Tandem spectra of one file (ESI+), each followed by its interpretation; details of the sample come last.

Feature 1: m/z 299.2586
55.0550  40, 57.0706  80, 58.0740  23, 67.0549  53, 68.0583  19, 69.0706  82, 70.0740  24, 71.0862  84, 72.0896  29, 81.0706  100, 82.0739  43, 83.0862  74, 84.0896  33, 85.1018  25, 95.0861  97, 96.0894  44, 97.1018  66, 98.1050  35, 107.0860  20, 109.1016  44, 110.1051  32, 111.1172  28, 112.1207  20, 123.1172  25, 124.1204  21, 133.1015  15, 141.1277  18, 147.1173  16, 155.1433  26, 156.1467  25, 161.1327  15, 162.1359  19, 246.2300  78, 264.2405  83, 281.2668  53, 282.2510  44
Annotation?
Likely formula C18H34O3 ([M+H]+, ion C18H35O3+). Energy setting: 30.
Peak assignments: m/z 55.0550 C4H7+; m/z 57.0706 C4H9+; m/z 67.0549 C5H7+; m/z 69.0706 C5H9+; m/z 71.0862 C5H11+; m/z 81.0706 C6H9+; m/z 83.0862 C6H11+; m/z 85.1018 C6H13+; m/z 95.0861 C7H11+; m/z 97.1018 C7H13+; m/z 107.0860 C8H11+; m/z 109.1016 C8H13+; m/z 111.1172 C8H15+; m/z 123.1172 C9H15+; m/z 133.1015 C10H13+; m/z 141.1277 C9H17O+; m/z 147.1173 C11H15+; m/z 155.1433 C10H19O+; m/z 161.1327 C12H17+

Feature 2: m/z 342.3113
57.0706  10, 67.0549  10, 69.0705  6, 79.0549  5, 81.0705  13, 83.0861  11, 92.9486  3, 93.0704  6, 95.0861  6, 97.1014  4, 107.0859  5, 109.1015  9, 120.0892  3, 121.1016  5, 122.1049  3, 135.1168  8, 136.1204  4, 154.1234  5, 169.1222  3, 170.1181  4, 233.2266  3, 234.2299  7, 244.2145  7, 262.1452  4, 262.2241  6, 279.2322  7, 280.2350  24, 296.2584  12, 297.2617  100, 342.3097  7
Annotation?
By mass alone: 135.1168 C10H15+, 121.1016 C9H13+, 109.1015 C8H13+, 95.0861 C7H11+, 93.0704 C7H9+, 83.0861 C6H11+, 81.0705 C6H9+, 69.0705 C5H9+, 67.0549 C5H7+. Formula: undetermined. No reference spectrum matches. Energy setting: 30.

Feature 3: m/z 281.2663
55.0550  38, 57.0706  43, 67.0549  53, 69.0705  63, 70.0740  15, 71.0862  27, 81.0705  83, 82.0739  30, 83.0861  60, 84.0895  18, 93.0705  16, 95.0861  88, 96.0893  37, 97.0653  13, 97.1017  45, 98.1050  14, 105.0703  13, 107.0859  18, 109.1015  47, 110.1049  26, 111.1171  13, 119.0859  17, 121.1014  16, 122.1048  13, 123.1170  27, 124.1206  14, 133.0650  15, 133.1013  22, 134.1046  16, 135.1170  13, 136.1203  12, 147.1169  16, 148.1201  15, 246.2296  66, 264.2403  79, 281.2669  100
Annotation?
Tentatively the lipid FA 18:2 amide (C18H33NO, [M+H]+). What was isolated is the M+1 isotope of that ion. Energy setting: 30.

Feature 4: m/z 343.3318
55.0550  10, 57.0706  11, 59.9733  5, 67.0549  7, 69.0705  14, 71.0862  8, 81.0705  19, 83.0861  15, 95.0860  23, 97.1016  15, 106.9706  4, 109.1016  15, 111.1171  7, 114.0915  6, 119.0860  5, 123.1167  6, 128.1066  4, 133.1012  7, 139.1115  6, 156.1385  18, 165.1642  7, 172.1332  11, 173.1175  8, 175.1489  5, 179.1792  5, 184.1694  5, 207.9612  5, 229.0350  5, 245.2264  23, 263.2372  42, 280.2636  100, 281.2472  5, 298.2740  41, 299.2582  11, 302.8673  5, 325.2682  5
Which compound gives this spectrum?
Mass differences fit C2H7N to 298.2740. By mass alone: 156.1385 C9H18NO+, 133.1012 C10H13+, 119.0860 C9H11+, 114.0915 C6H12NO+, 111.1171 C8H15+, 109.1016 C8H13+, 97.1016 C7H13+, 95.0860 C7H11+, 83.0861 C6H11+, 81.0705 C6H9+, 71.0862 C5H11+, 69.0705 C5H9+, 67.0549 C5H7+. Formula: undetermined. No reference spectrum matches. Energy setting: 30.

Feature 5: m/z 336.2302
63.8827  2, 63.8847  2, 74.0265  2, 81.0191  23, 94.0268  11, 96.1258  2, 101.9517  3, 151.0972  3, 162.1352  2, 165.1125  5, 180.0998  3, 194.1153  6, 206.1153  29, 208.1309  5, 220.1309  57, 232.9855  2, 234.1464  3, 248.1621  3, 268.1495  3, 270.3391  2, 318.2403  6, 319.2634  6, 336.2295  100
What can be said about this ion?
Ion formula C18H35KNO2+; adduct and structure open. This ion alone may not settle the call. Energy setting: 30.

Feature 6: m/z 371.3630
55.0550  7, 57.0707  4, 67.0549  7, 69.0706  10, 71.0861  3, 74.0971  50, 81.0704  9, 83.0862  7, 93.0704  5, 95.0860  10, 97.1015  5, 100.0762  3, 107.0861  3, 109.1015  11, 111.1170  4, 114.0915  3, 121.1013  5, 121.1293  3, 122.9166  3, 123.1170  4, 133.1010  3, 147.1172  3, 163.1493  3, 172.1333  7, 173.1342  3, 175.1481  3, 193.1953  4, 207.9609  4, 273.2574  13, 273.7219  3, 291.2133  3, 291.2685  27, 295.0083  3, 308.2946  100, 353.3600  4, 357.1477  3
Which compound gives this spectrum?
By mass alone: 172.1333 C9H18NO2+, 109.1015 C8H13+, 97.1015 C7H13+, 95.0860 C7H11+, 83.0862 C6H11+, 81.0704 C6H9+, 74.0971 C4H12N+, 69.0706 C5H9+, 67.0549 C5H7+. Formula: undetermined. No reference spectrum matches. Energy setting: 30.

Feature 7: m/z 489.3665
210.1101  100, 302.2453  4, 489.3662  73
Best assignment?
Ion formula probably C27H50N2NaO4+. This ion alone may not settle the call. Energy setting: 30.
Peak assignments: m/z 210.1101 C9H17NNaO3+; m/z 489.3662 C27H50N2NaO4+ (precursor)

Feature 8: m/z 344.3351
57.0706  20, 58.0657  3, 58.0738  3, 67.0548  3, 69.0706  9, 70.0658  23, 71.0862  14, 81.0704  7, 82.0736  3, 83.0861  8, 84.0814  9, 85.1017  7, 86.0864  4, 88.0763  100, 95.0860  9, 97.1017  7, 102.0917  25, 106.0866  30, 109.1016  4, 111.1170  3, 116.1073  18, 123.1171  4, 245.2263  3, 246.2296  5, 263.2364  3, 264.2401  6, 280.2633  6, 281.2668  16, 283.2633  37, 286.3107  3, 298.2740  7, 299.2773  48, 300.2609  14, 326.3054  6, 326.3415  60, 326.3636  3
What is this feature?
Mass differences fit C2H7N to 299.2773. By mass alone: 116.1073 C6H14NO+, 106.0866 C4H12NO2+, 102.0917 C5H12NO+, 97.1017 C7H13+, 95.0860 C7H11+, 88.0763 C4H10NO+, 85.1017 C6H13+, 84.0814 C5H10N+, 83.0861 C6H11+, 81.0704 C6H9+, 71.0862 C5H11+, 70.0658 C4H8N+, 69.0706 C5H9+, 57.0706 C4H9+. Formula: undetermined. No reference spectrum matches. Energy setting: 30.

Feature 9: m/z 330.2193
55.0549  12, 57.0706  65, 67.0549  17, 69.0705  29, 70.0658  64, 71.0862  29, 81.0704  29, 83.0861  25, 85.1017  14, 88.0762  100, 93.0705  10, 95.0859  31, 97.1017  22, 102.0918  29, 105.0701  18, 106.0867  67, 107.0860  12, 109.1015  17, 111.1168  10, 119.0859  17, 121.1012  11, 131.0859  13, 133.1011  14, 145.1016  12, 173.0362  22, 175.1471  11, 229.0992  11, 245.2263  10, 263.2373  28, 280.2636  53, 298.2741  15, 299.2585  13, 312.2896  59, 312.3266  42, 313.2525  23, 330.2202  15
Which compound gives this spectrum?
By mass alone: 145.1016 C11H13+, 131.0859 C10H11+, 121.1012 C9H13+, 119.0859 C9H11+, 111.1168 C8H15+, 109.1015 C8H13+, 107.0860 C8H11+, 106.0867 C4H12NO2+, 105.0701 C8H9+, 102.0918 C5H12NO+, 97.1017 C7H13+, 95.0859 C7H11+, 93.0705 C7H9+, 88.0762 C4H10NO+, 85.1017 C6H13+, 83.0861 C6H11+, 81.0704 C6H9+, 71.0862 C5H11+, 70.0658 C4H8N+, 69.0705 C5H9+, 67.0549 C5H7+, 57.0706 C4H9+, 55.0549 C4H7+. Formula: undetermined. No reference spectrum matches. Energy setting: 30.

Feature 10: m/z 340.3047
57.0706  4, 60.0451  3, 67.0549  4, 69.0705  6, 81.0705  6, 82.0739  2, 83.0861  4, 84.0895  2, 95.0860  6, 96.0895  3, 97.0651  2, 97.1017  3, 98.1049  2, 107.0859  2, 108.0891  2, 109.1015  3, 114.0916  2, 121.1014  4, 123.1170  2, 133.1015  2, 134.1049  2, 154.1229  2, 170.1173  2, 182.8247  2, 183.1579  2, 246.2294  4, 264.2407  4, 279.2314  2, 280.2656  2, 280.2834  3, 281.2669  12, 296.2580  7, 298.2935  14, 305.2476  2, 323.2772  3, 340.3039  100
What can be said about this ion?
Mass differences fit C2H4O2 to 280.2834. By mass alone: 133.1015 C10H13+, 123.1170 C9H15+, 121.1014 C9H13+, 114.0916 C6H12NO+, 109.1015 C8H13+, 107.0859 C8H11+, 97.1017 C7H13+, 97.0651 C6H9O+, 95.0860 C7H11+, 83.0861 C6H11+, 81.0705 C6H9+, 69.0705 C5H9+, 67.0549 C5H7+, 57.0706 C4H9+. Formula: undetermined. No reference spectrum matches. Energy setting: 30.

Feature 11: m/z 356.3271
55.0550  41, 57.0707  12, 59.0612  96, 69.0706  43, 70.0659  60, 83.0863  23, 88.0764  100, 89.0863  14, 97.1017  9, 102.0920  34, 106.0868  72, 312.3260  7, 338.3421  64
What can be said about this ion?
By mass alone: 106.0868 C4H12NO2+, 102.0920 C5H12NO+, 97.1017 C7H13+, 88.0764 C4H10NO+, 83.0863 C6H11+, 70.0659 C4H8N+. Formula: undetermined. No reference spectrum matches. Energy setting: 30.

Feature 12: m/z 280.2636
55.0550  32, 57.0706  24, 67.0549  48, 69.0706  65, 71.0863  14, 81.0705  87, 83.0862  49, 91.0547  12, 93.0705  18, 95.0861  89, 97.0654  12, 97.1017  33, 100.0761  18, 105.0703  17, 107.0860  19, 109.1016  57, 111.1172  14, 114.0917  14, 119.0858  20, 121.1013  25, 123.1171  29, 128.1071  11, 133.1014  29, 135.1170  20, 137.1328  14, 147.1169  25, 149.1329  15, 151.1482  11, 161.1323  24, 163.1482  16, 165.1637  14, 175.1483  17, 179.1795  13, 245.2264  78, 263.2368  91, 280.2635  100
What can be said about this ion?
Ion formula C18H34NO+; adduct and structure open. Likely class: Fatty Acyls. Energy setting: 30.
Peak assignments: m/z 55.0550 C4H7+; m/z 57.0706 C4H9+; m/z 67.0549 C5H7+; m/z 69.0706 C5H9+; m/z 71.0863 C5H11+; m/z 81.0705 C6H9+; m/z 83.0862 C6H11+; m/z 91.0547 C7H7+; m/z 93.0705 C7H9+; m/z 95.0861 C7H11+; m/z 97.0654 C6H9O+; m/z 97.1017 C7H13+; m/z 100.0761 C5H10NO+; m/z 105.0703 C8H9+; m/z 107.0860 C8H11+; m/z 109.1016 C8H13+; m/z 111.1172 C8H15+; m/z 114.0917 C6H12NO+; m/z 119.0858 C9H11+; m/z 121.1013 C9H13+; m/z 123.1171 C9H15+; m/z 128.1071 C7H14NO+; m/z 133.1014 C10H13+; m/z 135.1170 C10H15+; m/z 137.1328 C10H17+; m/z 147.1169 C11H15+; m/z 149.1329 C11H17+; m/z 151.1482 C11H19+; m/z 163.1482 C12H19+; m/z 165.1637 C12H21+; m/z 179.1795 C13H23+; m/z 245.2264 C18H29+; m/z 280.2635 C18H34NO+ (precursor)

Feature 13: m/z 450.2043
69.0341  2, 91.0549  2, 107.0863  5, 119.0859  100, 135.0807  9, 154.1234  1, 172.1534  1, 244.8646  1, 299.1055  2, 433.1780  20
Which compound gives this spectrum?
Mass differences fit NH3 to 433.1780. By mass alone: 135.0807 C9H11O+, 119.0859 C9H11+. Formula candidates: C23H33NO6P+ (92% of fragment height). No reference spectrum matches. Energy setting: 30.

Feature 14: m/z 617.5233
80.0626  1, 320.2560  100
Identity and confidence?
Ion formula probably C36H70N2NaO4+. This ion alone may not settle the call. Energy setting: 30.

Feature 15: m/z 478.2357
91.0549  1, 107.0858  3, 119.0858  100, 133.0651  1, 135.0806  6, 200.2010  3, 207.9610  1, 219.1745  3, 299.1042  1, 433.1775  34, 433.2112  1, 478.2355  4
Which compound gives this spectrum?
By mass alone: 135.0806 C9H11O+, 119.0858 C9H11+. Formula: undetermined. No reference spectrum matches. Energy setting: 30.

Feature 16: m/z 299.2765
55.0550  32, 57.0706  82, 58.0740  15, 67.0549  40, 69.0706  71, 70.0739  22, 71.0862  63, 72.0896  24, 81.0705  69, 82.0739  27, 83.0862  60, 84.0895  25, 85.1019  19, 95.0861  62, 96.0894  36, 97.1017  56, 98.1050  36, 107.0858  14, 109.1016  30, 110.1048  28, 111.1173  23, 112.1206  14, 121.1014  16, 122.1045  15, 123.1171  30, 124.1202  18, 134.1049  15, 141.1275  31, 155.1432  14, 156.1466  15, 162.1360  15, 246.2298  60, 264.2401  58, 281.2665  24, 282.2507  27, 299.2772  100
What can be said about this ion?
Ion formula probably C18H36NO2+. What was isolated is the M+1 isotope of that ion. Energy setting: 30.
